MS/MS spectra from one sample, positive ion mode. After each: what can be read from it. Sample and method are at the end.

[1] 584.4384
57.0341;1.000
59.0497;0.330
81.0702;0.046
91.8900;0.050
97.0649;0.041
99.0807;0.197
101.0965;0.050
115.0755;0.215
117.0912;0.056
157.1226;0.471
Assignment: Likely formula C29H58O10 ([M+NH4]+, ion C29H62NO10+). Estimated probability 0.87. Eluted at 11.3 min.
Peak assignments: m/z 157.1226 C9H17O2+; m/z 117.0912 C6H13O2+; m/z 115.0755 C6H11O2+; m/z 101.0965 C6H13O+; m/z 99.0807 C6H11O+; m/z 97.0649 C6H9O+; m/z 81.0702 C6H9+; m/z 59.0497 C3H7O+; m/z 57.0341 C3H5O+
Possible structures for C29H58O10 [M+NH4]+ (probability): C=COC(C)COC(C)COC(C)COC(C)COC(C)COC(C)COC(C)COC(C)COC(C)CO, p=0.14; C=COCC(C)OCC(C)OCC(C)OCC(C)OCC(C)OCC(C)OCC(C)OCC(C)OCC(C)O (in silico), p=0.03; not listed, p=0.83

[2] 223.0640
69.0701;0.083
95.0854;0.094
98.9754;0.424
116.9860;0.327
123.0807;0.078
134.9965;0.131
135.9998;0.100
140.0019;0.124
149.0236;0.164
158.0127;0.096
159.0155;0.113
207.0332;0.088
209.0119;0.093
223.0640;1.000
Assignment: Small ions: 95.0854 C7H11+, 69.0701 C5H9+. Formula: undetermined. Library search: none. Eluted at 11.3 min.

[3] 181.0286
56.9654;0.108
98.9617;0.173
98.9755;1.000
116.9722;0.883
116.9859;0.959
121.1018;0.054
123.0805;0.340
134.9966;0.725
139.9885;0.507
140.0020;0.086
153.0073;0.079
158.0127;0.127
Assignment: Likely inorganic or metal-containing ion. Estimated probability 0.80. Eluted at 11.3 min.

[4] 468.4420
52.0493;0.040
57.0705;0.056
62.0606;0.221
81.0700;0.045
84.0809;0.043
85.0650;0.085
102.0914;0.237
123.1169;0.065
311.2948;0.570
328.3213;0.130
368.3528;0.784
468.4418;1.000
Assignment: Likely CCCCCCCCCCCCCCCCCC(=O)OCCN1C(C)(C)CC(O)CC1(C)C or a close isomer (C29H57NO3, [M+H]+). Estimated probability 0.72. Eluted at 11.3 min.
Peak assignments: m/z 468.4418 precursor; m/z 368.3528 C23H46NO2+; m/z 328.3213 C20H42NO2+; m/z 311.2948 C20H39O2+; m/z 123.1169 C9H15+; m/z 102.0914 C5H12NO+; m/z 85.0650 C5H9O+; m/z 84.0809 C5H10N+; m/z 81.0700 C6H9+; m/z 62.0606 C2H8NO+; m/z 57.0705 C4H9+
Possible structures for C29H57NO3 [M+H]+ (probability): CCCCCCCCCCCCCCCCCC(=O)OCCN1C(C)(C)CC(O)CC1(C)C, p=0.72; not listed, p=0.28

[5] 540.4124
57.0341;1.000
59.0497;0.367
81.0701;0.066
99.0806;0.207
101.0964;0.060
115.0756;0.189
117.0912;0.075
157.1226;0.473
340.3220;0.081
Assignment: Likely formula C27H54O9 ([M+NH4]+, ion C27H58NO9+). Estimated probability 0.89. Eluted at 11.3 min.
Peak assignments: m/z 157.1226 C9H17O2+; m/z 117.0912 C6H13O2+; m/z 115.0756 C6H11O2+; m/z 101.0964 C6H13O+; m/z 99.0806 C6H11O+; m/z 81.0701 C6H9+; m/z 59.0497 C3H7O+; m/z 57.0341 C3H5O+
Possible structures for C27H54O9 [M+NH4]+ (probability): C=CCOCC(C)OCC(C)OCC(C)OCC(C)OCC(C)OCC(C)OCC(C)OCC(C)O (in silico), p=0.19; C=CCOC(C)COC(C)COC(C)COC(C)COC(C)COC(C)COC(C)COC(C)CO (in silico), p=0.03; not listed, p=0.78

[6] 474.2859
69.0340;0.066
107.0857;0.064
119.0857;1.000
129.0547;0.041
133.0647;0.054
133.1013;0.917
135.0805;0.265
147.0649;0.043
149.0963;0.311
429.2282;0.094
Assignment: Ion formula probably C27H40NO6+. Estimated probability 0.81. Eluted at 11.3 min.
Peak assignments: m/z 429.2282 C25H33O6+ (C2H7N lost); m/z 149.0963 C10H13O+; m/z 147.0649 C6H11O4+; m/z 135.0805 C9H11O+; m/z 133.1013 C10H13+; m/z 133.0647 C9H9O+; m/z 129.0547 C6H9O3+; m/z 119.0857 C9H11+; m/z 107.0857 C8H11+; m/z 69.0340 C4H5O+

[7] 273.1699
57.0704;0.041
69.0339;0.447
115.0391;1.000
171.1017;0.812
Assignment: [M+H]+ of C14H24O5; best candidate, uncertain: dibutyl oxolane-2,5-dicarboxylate, CCCCOC(=O)C1CCC(C(=O)OCCCC)O1. Estimated probability 0.55. Eluted at 11.3 min.
Peak assignments: m/z 171.1017 C9H15O3+; m/z 115.0391 C5H7O3+; m/z 69.0339 C4H5O+; m/z 57.0704 C4H9+
Possible structures for C14H24O5 [M+H]+ (probability): dibutyl oxolane-2,5-dicarboxylate, CCCCOC(=O)C1CCC(C(=O)OCCCC)O1, p=0.55; bis(2-methylpropyl) oxolane-2,5-dicarboxylate, CC(C)COC(=O)C1CCC(C(=O)OCC(C)C)O1, p=0.06; not listed, p=0.39

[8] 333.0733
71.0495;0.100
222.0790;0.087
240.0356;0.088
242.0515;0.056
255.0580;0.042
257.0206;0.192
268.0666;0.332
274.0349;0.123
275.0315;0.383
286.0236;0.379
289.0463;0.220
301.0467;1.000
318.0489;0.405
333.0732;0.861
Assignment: Ion formula probably C16H17N2O2S2+. Estimated probability 0.67. Eluted at 11.5 min.
Peak assignments: m/z 333.0732 precursor; m/z 318.0489 C15H14N2O2S2+•; m/z 301.0467 C15H13N2OS2+ (CH4O lost); m/z 289.0463 C14H13N2OS2+ (C2H4O lost); m/z 286.0236 C14H10N2OS2+•; m/z 275.0315 C13H11N2OS2+ (C3H6O lost); m/z 274.0349 C14H12NOS2+ (C2H5NO lost); m/z 268.0666 C15H12N2OS+•; m/z 257.0206 C13H9N2S2+ (C3H8O2 lost); m/z 255.0580 C14H11N2OS+ (C2H6OS lost); m/z 71.0495 C4H7O+

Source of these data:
Source given for the study: 818|Bacteroides thetaiotaomicron
Instrument: Q Exactive
Time: 0 h
Treatment: Burger extract
Extract: C18 SPE, methanol-water (1:1)
Method: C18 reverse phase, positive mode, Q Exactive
Medium: PSB
Project: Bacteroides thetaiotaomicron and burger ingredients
